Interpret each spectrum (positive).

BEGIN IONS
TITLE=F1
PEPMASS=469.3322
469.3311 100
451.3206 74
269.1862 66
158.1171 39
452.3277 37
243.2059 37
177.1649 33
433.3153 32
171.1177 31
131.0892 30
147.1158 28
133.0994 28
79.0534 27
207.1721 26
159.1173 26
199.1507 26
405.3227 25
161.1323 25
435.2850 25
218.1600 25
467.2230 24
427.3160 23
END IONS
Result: The ion is C30H45O4+. Elutes at 4.5 min.

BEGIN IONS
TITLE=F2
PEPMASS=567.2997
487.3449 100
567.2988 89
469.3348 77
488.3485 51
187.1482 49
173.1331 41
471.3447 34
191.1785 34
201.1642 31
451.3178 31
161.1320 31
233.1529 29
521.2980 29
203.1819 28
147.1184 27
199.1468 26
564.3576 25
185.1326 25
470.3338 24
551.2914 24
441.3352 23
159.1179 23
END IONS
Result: Ion formula probably C30H47O8S+. Elutes at 4.6 min.
Annotated peaks: m/z 567.2988 C30H47O8S+ (precursor); m/z 487.3449 C30H47O5+ (loss of SO3); m/z 471.3447 C30H47O4+ (loss of O4S); m/z 469.3348 C30H45O4+ (loss of H2O4S); m/z 441.3352 C29H45O3+ (loss of CH2O5S); m/z 233.1529 C15H21O2+; m/z 203.1819 C12H27S+; m/z 201.1642 C15H21+; m/z 199.1468 C15H19+; m/z 191.1785 C14H23+; m/z 187.1482 C14H19+; m/z 185.1326 C14H17+; m/z 173.1331 C13H17+; m/z 161.1320 C12H17+; m/z 159.1179 C12H15+

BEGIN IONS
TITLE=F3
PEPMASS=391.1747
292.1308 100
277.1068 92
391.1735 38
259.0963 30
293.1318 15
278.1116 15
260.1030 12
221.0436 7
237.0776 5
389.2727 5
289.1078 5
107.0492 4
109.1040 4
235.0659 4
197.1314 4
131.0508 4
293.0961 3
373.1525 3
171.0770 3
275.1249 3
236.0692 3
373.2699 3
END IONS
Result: Ion formula probably C21H27O7+. Elutes at 4.6 min.
Annotated peaks: m/z 391.1735 C21H27O7+ (precursor); m/z 292.1308 C16H20O5+•; m/z 289.1078 C16H17O5+ (loss of C5H10O2); m/z 277.1068 C15H17O5+ (loss of C6H10O2); m/z 260.1030 C15H16O4+•; m/z 259.0963 C15H15O4+ (loss of C6H12O3); m/z 221.0436 C11H9O5+ (loss of C10H18O2); m/z 107.0492 C7H7O+

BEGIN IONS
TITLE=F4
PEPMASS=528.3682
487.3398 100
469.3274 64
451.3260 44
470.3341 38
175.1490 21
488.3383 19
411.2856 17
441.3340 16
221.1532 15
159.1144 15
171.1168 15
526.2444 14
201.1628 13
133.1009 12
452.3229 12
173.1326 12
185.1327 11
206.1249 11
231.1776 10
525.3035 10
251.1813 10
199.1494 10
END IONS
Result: Ion formula probably C32H50NO5+. Elutes at 4.6 min.
Annotated peaks: m/z 488.3383 C29H46NO5+ (loss of C3H4); m/z 487.3398 C30H47O5+ (loss of C2H3N); m/z 451.3260 C26H45NO5+•; m/z 441.3340 C29H45O3+ (loss of C3H5NO2); m/z 251.1813 C19H23+; m/z 221.1532 C14H21O2+; m/z 201.1628 C15H21+; m/z 199.1494 C15H19+; m/z 185.1327 C14H17+; m/z 175.1490 C13H19+; m/z 173.1326 C13H17+; m/z 171.1168 C13H15+; m/z 133.1009 C10H13+

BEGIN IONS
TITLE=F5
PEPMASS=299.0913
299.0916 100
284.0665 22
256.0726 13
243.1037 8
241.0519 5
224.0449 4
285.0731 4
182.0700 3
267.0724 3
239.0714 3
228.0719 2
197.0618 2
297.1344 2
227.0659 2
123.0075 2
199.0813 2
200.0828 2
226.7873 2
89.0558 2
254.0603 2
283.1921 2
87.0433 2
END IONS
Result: The ion is C17H15O5+. A better scan would help confirm this. Elutes at 4.7 min.
Annotated peaks: m/z 299.0916 C17H15O5+ (precursor); m/z 284.0665 C16H12O5+•; m/z 256.0726 C15H12O4+•; m/z 239.0714 C15H11O3+ (loss of C2H4O2); m/z 87.0433 C4H7O2+

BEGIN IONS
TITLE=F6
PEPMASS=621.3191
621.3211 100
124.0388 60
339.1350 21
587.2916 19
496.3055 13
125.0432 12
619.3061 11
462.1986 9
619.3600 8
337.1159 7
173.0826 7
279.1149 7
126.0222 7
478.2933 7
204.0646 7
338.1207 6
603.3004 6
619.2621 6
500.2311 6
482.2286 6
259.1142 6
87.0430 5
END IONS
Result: Fragments with one fitting formula: 87.0430 C4H7O2+. No confident formula. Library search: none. Elutes at 4.7 min.

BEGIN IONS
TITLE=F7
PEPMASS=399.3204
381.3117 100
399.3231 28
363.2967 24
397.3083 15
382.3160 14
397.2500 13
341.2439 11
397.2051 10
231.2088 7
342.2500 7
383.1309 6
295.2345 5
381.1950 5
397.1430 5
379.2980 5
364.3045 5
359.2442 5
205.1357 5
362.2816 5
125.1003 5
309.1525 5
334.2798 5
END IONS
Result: Ion formula probably C22H43N2O4+. A better scan would help confirm this. Elutes at 4.8 min.
Annotated peaks: m/z 399.3231 C22H43N2O4+ (precursor); m/z 381.3117 C22H41N2O3+ (loss of H2O); m/z 341.2439 C18H33N2O4+ (loss of C4H10)

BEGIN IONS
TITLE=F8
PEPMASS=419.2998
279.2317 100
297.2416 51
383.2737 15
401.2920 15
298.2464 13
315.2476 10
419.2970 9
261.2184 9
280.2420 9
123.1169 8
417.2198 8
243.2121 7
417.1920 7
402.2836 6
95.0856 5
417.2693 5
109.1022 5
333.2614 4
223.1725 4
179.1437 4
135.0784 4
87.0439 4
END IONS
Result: Fragments with one fitting formula: 123.1169 C9H15+, 95.0856 C7H11+. No confident formula. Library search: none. Elutes at 5.1 min.

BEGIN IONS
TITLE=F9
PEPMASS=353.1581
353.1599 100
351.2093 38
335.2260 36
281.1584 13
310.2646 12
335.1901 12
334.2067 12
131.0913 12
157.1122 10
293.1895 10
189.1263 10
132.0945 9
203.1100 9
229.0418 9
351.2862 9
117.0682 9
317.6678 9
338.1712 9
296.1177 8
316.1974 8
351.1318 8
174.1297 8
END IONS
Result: No confident formula. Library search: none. Elutes at 5.1 min.

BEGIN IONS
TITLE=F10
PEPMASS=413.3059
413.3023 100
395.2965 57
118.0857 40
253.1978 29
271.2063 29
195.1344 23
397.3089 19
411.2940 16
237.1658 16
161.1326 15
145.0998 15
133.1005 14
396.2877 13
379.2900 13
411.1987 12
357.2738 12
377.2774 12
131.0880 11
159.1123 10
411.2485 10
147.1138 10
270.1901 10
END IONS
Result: Likely formula C27H40O3 ([M+H]+, ion C27H41O3+). Elutes at 5.1 min.

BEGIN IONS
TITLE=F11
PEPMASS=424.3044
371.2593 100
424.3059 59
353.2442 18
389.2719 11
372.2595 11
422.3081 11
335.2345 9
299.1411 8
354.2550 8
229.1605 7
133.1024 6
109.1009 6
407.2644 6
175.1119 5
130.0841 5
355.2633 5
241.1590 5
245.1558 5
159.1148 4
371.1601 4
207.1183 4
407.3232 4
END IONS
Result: Likely formula C24H38O5 ([M+NH4]+, ion C24H42NO5+). Class: Steroids and steroid derivatives. Elutes at 5.3 min.
Structure candidates for C24H38O5 [M+NH4]+, most likely first: 0.25 3-alpha-7-beta-12-keto, CC(CCC(=O)O)C1CCC2C3C(O)CC4CC(O)CCC4(C)C3CC(=O)C12C; 0.17 7-Ketodeoxycholic acid, CC(CCC(=O)O)C1CCC2C3C(=O)CC4CC(O)CCC4(C)C3CC(O)C12C; 0.05 CC(CCC(=O)O)C1CCC2C3C(O)CC4CC(O)CCC4(C)C3C(=O)CC12C; 0.04 3-Dehydrocholic acid, CC(CCC(=O)O)C1CCC2C3C(O)CC4CC(=O)CCC4(C)C3CC(O)C12C; 0.49 not listed
Annotated peaks: m/z 424.3059 C24H42NO5+ (precursor); m/z 371.2593 C24H35O3+ (loss of 2 H2O + NH3); m/z 335.2345 C24H31O+ (loss of H11NO4); m/z 175.1119 C12H15O+; m/z 133.1024 C10H13+; m/z 109.1009 C8H13+

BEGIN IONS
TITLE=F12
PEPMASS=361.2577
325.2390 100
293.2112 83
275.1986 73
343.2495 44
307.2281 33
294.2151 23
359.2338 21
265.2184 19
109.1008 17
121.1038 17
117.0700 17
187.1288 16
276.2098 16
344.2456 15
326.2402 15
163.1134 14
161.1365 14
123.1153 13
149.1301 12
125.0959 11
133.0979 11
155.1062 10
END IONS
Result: Ion formula probably C19H37O6+. Elutes at 5.3 min.
Annotated peaks: m/z 343.2495 C19H35O5+ (loss of H2O); m/z 325.2390 C19H33O4+ (loss of 2 H2O); m/z 307.2281 C19H31O3+ (loss of 3 H2O); m/z 293.2112 C18H29O3+ (loss of CH8O3); m/z 276.2098 C18H28O2+•; m/z 275.1986 C18H27O2+ (loss of CH10O4); m/z 155.1062 C9H15O2+; m/z 125.0959 C8H13O+; m/z 117.0700 C9H9+; m/z 109.1008 C8H13+

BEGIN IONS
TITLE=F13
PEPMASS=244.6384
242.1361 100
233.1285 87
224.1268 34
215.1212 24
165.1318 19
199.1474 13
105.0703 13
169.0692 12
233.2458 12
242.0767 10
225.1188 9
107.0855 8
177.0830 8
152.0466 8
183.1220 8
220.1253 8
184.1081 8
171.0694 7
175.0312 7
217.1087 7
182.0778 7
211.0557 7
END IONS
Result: No confident formula. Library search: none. Elutes at 5.3 min.

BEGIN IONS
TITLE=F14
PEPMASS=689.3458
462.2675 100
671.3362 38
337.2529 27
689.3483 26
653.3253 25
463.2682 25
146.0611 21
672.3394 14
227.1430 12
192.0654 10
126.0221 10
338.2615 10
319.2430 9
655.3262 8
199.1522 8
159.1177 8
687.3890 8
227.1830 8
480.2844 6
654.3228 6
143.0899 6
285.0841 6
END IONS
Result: Mass differences fit H2O to 671.3362, 2 H2O to 653.3253. Fragments with one fitting formula: 159.1177 C12H15+. No confident formula. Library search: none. Elutes at 5.4 min.

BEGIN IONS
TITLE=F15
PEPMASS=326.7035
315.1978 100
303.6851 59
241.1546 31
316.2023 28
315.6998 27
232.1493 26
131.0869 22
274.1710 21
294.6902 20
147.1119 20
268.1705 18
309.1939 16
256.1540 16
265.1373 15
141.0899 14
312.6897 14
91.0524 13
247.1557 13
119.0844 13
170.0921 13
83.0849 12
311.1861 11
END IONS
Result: Fragments with one fitting formula: 83.0849 C6H11+. No confident formula. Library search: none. Elutes at 5.5 min.

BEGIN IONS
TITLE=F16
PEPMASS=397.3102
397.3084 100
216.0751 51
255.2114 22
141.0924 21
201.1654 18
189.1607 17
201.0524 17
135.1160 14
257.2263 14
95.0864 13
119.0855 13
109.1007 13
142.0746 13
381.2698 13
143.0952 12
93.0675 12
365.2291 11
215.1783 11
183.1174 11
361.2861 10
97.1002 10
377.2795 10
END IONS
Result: Ion formula probably C27H41O2+. Elutes at 5.6 min.

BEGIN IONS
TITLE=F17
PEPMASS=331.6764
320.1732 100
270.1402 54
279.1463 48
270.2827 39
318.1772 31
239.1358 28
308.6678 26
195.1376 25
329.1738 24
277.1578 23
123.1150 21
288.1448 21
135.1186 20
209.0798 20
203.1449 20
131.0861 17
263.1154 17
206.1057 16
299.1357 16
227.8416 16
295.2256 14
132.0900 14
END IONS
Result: Fragments with one fitting formula: 131.0861 C10H11+. No confident formula. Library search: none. Elutes at 5.9 min.

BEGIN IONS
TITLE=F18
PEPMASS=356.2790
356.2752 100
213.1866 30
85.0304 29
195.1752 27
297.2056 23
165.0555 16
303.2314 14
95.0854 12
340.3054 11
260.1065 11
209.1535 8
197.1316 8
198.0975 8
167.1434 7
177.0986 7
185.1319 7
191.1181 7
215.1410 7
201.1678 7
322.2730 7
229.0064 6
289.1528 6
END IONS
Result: Mass differences fit C3H9N to 297.2056. Fragments with one fitting formula: 95.0854 C7H11+. No confident formula. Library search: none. Elutes at 5.9 min.

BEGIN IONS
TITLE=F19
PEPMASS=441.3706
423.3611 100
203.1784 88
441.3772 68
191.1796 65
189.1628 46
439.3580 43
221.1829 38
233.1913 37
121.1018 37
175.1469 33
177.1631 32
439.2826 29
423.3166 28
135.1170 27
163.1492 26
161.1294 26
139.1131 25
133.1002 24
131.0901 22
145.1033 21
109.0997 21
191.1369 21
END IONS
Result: Mass differences fit H2O to 423.3611. Candidate ion formulas, none certain: C30H49O2+ (score 0.59, explains 66%); C25H49N2O4+ (score 0.27, explains 65%); C28H50NaO2+ (score 0.13, explains 74%). Under C30H49O2+: peaks explained: 423.3611 C30H47O+, 233.1913 C16H25O+, 203.1784 C15H23+, 191.1796 C14H23+, 189.1628 C14H21+, 177.1631 C13H21+, 175.1469 C13H19+, 163.1492 C12H19+, 135.1170 C10H15+, 133.1002 C10H13+, 121.1018 C9H13+. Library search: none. Elutes at 6.0 min.

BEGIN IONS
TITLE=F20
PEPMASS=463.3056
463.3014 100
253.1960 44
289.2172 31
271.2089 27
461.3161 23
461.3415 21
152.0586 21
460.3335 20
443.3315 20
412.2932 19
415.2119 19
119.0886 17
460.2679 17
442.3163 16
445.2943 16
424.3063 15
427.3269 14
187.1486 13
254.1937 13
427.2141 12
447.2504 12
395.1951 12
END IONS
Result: The ion is C27H43O6+. Much of the strong signal is not assigned to this ion. Elutes at 6.1 min.

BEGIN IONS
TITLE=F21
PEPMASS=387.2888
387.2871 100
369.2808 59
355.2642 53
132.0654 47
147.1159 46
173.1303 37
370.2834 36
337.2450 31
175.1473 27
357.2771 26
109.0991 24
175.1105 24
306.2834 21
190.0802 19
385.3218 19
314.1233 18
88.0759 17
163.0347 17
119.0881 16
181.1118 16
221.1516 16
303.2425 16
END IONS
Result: Ion formula probably C25H39O3+. Much of the strong signal is not assigned to this ion. Elutes at 6.2 min.

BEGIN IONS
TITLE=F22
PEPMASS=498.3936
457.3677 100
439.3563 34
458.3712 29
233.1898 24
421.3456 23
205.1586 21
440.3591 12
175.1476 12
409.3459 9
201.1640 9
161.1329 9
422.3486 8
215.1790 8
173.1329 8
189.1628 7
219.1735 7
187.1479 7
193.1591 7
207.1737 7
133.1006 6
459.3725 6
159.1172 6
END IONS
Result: Ion formula probably C32H52NO3+. Elutes at 6.2 min.
Annotated peaks: m/z 457.3677 C30H49O3+ (loss of C2H3N); m/z 439.3563 C30H47O2+ (loss of C2H5NO); m/z 421.3456 C30H45O+ (loss of C2H7NO2); m/z 409.3459 C29H45O+ (loss of C3H7NO2); m/z 233.1898 C16H25O+; m/z 219.1735 C15H23O+; m/z 215.1790 C16H23+; m/z 207.1737 C14H23O+; m/z 205.1586 C14H21O+; m/z 201.1640 C15H21+; m/z 193.1591 C13H21O+; m/z 189.1628 C14H21+; m/z 187.1479 C14H19+; m/z 175.1476 C13H19+; m/z 173.1329 C13H17+; m/z 161.1329 C12H17+; m/z 159.1172 C12H15+; m/z 133.1006 C10H13+

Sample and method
Source: Mus musculus
MS platform: maXis
Run details: treatment: poly I:C, Streptococcus; material: cecum
Dataset: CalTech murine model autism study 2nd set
